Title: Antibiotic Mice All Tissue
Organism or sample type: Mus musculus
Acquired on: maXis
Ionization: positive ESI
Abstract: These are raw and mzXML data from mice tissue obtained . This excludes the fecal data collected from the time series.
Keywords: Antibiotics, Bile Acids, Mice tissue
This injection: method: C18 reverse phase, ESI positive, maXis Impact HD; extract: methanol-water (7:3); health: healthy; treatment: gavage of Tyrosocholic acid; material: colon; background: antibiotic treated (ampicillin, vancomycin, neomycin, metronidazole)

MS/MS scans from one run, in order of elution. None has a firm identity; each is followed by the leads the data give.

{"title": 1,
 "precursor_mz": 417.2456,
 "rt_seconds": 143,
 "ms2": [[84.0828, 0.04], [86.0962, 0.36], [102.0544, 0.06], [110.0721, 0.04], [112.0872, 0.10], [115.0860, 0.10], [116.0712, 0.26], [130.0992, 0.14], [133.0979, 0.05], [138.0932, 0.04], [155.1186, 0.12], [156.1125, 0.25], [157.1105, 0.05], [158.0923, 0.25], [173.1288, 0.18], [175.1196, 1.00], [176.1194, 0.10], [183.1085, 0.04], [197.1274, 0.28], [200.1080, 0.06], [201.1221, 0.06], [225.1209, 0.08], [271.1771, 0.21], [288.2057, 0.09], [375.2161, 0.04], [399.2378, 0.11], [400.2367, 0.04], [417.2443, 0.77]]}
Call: Neutral losses: H2O to 399.2378. Fragment formulas: 197.1274 C10H17N2O2+, 175.1196 C6H15N4O2+, 158.0923 C6H12N3O2+, 156.1125 C7H14N3O+, 116.0712 C5H10NO2+, 86.0962 C5H12N+. Ion C17H33N6O6+, likely [M+H]+ of C17H32N6O6; structure open. Class: Polypeptides.

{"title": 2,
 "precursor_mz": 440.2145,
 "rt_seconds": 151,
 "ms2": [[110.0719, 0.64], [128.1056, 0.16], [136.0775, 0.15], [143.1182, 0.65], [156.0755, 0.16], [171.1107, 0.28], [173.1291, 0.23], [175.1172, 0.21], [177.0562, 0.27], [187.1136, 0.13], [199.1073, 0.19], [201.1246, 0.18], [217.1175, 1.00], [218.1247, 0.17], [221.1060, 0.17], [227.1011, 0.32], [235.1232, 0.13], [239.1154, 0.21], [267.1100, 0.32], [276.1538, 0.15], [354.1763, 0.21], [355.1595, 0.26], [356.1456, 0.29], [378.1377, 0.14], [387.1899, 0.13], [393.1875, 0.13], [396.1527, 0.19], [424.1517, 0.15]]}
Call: Unassigned.

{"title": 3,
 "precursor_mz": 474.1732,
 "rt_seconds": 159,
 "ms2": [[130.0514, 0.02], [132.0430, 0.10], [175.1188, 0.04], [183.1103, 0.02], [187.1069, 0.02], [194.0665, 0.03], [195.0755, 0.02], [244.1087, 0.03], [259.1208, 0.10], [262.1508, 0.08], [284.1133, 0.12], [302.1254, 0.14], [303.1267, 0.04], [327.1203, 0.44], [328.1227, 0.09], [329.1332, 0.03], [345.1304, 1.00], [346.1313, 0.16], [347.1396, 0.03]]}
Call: Neutral losses: C5H7NO3 to 345.1304. [M+H]+ of C20H23N7O7, probably Folinic acid, Nc1nc(=O)c2c([nH]1)NCC(CNc1ccc(C(=O)NC(CCC(=O)O)C(=O)O)cc1)N2C=O. Class: Carboxylic acids and derivatives.
Chance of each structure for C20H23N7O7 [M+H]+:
Folinic acid, Nc1nc(=O)c2c([nH]1)NCC(CNc1ccc(C(=O)NC(CCC(=O)O)C(=O)O)cc1)N2C=O, p=0.74
CN1C(=O)c2nc(N)nc(=O)n2CC1CNc1ccc(C(=O)NC(CCC(=O)O)C(=O)O)cc1, p=0.05
10-Formyltetrahydrofolate, Nc1nc2c(c(=O)[nH]1)NC(CN(C=O)c1ccc(C(=O)NC(CCC(=O)O)C(=O)O)cc1)CN2, p=0.03
other, p=0.18

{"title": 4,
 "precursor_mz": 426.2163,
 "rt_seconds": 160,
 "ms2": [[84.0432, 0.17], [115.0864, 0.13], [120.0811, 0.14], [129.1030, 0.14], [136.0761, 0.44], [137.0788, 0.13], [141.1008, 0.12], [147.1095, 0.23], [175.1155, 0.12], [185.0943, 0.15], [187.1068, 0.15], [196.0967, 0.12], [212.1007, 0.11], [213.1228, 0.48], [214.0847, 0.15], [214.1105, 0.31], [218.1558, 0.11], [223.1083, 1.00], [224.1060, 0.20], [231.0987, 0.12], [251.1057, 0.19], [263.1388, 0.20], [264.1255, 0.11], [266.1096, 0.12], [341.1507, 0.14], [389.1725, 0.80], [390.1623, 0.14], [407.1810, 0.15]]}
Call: Small ions: 129.1030 C6H13N2O+, 120.0811 C8H10N+, 115.0864 C5H11N2O+.

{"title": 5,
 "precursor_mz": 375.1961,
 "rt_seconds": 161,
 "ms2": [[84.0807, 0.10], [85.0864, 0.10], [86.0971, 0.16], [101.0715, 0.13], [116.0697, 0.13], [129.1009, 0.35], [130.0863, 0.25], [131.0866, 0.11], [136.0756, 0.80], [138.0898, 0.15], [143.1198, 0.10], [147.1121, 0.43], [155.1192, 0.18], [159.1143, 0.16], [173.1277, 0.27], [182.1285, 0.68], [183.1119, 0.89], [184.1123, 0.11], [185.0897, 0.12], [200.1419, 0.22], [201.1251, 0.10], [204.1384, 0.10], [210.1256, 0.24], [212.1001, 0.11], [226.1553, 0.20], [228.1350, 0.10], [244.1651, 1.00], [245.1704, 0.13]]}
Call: Small ions: 116.0697 C5H10NO2+, 101.0715 C4H9N2O+, 86.0971 C5H12N+. Possible markers: 86.0971 (leucine or isoleucine immonium).

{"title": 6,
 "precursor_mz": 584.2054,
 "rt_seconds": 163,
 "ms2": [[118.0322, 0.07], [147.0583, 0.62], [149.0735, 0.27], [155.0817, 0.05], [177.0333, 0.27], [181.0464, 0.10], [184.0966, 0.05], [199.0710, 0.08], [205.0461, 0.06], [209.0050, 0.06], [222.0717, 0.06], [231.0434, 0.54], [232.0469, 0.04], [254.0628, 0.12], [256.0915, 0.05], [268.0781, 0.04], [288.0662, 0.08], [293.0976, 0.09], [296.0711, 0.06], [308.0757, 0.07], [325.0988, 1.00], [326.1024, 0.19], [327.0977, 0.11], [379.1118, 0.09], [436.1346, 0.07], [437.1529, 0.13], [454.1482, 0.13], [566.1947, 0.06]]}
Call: Assigned ions: 199.0710 C8H11N2O4+, 149.0735 C5H13N2OS+, 147.0583 C5H11N2OS+. Ion formula probably C21H38N5O10S2+.

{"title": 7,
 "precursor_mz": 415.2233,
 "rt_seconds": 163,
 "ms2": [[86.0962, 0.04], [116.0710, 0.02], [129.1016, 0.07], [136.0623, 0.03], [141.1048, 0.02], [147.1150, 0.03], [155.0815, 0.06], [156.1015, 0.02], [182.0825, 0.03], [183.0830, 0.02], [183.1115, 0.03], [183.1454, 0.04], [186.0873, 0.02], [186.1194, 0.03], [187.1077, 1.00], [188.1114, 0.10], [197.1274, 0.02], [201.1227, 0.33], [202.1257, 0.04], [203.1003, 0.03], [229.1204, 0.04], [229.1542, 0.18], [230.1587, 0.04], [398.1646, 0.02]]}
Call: Ion C23H31N2O5+, likely [M+H]+ of C23H30N2O5; structure open. A better scan would help confirm this.

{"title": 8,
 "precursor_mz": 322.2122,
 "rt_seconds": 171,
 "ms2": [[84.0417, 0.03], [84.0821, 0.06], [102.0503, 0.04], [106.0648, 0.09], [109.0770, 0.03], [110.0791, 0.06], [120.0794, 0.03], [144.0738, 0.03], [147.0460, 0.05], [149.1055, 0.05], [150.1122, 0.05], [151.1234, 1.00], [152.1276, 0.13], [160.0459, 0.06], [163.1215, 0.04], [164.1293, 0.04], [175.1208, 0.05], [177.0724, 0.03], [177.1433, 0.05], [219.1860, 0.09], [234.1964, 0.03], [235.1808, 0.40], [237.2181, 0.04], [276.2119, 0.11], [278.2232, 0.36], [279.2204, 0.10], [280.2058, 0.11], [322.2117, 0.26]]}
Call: Neutral losses: CO2 to 278.2232. Ion C17H28N3O3+, likely [M+H]+ of C17H27N3O3; structure open. A better scan would help confirm this.

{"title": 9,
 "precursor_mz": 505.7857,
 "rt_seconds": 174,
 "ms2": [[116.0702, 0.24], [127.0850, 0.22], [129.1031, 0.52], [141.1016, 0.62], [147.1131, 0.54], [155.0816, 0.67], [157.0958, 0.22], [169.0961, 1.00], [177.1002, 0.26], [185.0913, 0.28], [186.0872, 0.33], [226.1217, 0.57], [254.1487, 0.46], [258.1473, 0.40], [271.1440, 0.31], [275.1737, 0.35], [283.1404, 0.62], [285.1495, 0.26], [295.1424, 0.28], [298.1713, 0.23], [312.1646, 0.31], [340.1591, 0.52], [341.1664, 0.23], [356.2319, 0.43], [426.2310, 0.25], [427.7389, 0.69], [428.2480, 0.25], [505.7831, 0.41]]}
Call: Neutral losses: C6H6 to 427.7389. Small ions: 129.1031 C6H13N2O+, 116.0702 C5H10NO2+.

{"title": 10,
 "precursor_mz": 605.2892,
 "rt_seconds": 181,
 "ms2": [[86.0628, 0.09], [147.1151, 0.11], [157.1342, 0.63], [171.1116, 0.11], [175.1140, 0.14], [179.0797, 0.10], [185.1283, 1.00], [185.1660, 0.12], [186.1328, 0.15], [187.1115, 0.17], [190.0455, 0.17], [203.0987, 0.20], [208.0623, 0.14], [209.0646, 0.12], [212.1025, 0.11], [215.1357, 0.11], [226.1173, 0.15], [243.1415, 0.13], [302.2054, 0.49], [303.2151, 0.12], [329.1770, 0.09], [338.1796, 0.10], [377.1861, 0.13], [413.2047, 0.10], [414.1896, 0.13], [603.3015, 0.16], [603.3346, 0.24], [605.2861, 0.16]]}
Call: Ion formula probably C28H41N6O9+. A better scan would help confirm this.

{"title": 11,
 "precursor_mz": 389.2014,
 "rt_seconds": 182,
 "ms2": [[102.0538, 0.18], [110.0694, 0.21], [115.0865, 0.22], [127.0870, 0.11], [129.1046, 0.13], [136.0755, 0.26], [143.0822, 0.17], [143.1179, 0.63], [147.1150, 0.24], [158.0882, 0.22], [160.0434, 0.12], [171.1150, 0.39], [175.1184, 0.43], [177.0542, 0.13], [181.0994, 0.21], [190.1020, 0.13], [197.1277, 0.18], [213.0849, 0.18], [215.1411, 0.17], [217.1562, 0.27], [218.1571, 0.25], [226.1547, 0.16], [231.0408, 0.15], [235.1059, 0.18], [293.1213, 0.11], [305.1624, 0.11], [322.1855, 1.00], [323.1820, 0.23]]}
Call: Small ions: 115.0865 C5H11N2O+, 102.0538 C4H8NO2+.

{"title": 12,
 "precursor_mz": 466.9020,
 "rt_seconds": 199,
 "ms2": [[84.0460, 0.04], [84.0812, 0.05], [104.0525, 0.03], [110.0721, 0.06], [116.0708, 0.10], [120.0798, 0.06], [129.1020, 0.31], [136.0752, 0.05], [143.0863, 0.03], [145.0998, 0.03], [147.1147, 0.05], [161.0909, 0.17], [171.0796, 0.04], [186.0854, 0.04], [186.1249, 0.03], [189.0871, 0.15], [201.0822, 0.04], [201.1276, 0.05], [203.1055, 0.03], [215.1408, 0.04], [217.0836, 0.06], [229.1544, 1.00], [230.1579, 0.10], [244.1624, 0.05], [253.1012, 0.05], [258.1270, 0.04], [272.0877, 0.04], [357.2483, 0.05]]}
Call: Small ions: 161.0909 C6H13N2O3+, 116.0708 C5H10NO2+, 84.0812 C5H10N+.

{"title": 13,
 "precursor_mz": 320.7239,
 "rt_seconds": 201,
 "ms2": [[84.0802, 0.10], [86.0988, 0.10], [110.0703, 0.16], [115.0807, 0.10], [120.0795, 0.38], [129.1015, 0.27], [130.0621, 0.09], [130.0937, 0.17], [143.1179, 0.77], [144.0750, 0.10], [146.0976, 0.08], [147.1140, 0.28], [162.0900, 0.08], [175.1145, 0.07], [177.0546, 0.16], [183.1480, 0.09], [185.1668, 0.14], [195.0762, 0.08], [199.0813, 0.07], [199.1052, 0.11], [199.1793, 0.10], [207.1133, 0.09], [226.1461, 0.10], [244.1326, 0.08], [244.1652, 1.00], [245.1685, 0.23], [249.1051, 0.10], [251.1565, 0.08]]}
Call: Small ions: 84.0802 C5H10N+.

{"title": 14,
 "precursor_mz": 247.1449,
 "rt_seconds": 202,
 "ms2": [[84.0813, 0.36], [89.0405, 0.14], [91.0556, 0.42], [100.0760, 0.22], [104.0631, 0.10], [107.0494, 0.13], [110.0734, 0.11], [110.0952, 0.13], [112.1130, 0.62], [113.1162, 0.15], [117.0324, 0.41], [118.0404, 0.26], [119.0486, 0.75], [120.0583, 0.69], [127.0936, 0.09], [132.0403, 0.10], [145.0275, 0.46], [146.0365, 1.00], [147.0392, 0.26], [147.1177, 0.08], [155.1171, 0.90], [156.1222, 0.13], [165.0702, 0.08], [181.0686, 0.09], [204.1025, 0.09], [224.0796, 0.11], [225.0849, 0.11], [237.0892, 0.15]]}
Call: Small ions: 112.1130 C7H14N+, 84.0813 C5H10N+. Possible markers: 84.0813 (lysine or pipecolate immonium). Ranked ion formulas (unconfirmed): C14H19N2O2+, score 0.27.

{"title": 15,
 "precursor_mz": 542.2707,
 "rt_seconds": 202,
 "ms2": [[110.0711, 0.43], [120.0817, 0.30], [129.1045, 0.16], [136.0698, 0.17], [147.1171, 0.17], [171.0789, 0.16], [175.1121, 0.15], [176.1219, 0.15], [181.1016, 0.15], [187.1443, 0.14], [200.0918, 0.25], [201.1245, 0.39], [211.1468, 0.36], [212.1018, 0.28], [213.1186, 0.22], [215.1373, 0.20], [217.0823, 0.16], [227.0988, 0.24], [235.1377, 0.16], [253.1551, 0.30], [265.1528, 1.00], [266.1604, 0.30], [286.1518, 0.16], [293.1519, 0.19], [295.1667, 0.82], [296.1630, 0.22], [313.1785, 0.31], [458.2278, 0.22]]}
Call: Ion C25H40N3O10+, likely [M+H]+ of C25H39N3O10; structure open. A better scan would help confirm this.
Chance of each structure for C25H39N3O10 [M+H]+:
CC(C)CC(NC(=O)C(NCC(=O)C(O)C(O)C(O)CO)C(C)O)C(=O)NC(Cc1ccccc1)C(=O)O (in silico), p=0.15
other, p=0.85
